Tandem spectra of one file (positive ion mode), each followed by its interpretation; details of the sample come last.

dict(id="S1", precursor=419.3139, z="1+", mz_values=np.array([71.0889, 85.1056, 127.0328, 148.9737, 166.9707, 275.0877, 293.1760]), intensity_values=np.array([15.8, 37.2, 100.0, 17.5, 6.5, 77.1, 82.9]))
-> Ion formula probably C26H43O4+. This scan alone may not settle the call. Much of the strong signal is not assigned to this ion. Retention 771 s.

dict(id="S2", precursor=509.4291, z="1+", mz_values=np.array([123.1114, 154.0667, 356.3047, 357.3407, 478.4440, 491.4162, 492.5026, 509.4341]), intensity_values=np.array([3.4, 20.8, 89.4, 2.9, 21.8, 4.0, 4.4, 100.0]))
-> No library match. Ranked ion formulas (unconfirmed): C30H57N2O4+, score 0.42. Retention 774 s.

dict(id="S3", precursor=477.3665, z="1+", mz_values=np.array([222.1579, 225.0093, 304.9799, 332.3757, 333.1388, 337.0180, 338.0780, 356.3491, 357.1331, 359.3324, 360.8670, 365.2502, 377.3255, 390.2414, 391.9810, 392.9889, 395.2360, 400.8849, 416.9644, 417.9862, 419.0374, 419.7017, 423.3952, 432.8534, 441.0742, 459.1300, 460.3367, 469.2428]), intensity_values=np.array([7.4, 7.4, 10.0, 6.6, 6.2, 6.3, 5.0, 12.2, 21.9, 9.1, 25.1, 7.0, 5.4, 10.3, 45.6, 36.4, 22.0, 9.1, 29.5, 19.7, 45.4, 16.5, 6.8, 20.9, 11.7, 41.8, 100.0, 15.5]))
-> Ion formula probably C28H49N2O4+. This scan alone may not settle the call. Much of the strong signal is not assigned to this ion. Retention 776 s.

dict(id="S4", precursor=279.1577, z="1+", mz_values=np.array([149.0230, 220.9704]), intensity_values=np.array([100.0, 5.6]), label=["C8H5O3+", ""])
-> Ion C16H23O4+, likely [M+H]+ of C16H22O4; structure open. Likely class: Benzene and substituted derivatives. Retention 777 s.
Chance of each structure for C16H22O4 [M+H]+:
  0.30 Diisobutyl phthalate, CC(C)COC(=O)c1ccccc1C(=O)OCC(C)C
  0.07 Dibutyl phthalate, CCCCOC(=O)c1ccccc1C(=O)OCCCC
  0.05 Octyl hydrogen phthalate, CCCCCCCCOC(=O)c1ccccc1C(=O)O
  0.04 MEHP, CCCCC(CC)COC(=O)c1ccccc1C(=O)O
  0.54 not listed

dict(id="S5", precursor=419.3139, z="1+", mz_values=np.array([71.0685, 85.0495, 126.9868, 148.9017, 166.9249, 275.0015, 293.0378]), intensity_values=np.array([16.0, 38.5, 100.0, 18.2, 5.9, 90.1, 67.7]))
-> Ion formula probably C26H43O4+. This scan alone may not settle the call. Much of the strong signal is not assigned to this ion. Retention 780 s.

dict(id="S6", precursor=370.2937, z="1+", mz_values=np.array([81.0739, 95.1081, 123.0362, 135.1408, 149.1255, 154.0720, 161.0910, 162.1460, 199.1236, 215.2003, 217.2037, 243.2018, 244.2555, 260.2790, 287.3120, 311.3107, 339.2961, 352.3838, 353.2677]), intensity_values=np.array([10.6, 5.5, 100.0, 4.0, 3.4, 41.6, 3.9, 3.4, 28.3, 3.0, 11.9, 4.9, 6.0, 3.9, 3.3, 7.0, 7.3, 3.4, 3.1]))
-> Ion formula probably C21H40NO4+. This scan alone may not settle the call. Much of the strong signal is not assigned to this ion. Retention 786 s.

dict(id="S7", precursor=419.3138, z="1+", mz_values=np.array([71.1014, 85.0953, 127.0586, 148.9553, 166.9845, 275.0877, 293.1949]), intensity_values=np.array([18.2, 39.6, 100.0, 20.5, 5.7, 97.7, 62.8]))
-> Ion formula probably C26H43O4+. This scan alone may not settle the call. Much of the strong signal is not assigned to this ion. Retention 789 s.

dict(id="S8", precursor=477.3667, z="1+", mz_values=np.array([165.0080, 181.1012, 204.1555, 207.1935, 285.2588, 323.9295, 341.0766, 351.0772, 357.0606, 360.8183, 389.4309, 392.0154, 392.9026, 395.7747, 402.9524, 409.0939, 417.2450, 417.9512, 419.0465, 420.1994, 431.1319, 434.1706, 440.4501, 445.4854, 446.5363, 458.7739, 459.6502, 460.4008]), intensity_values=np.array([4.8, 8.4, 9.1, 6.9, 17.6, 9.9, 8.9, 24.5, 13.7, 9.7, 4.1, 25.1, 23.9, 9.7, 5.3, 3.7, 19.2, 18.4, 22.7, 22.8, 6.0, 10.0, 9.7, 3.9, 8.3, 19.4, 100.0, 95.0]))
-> Ion formula probably C28H49N2O4+. This scan alone may not settle the call. Much of the strong signal is not assigned to this ion. Retention 794 s.

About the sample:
Instrument: LTQ Velos ETD
Run type: blank
Method: LC-MS/MS lipidomics, positive mode
Study: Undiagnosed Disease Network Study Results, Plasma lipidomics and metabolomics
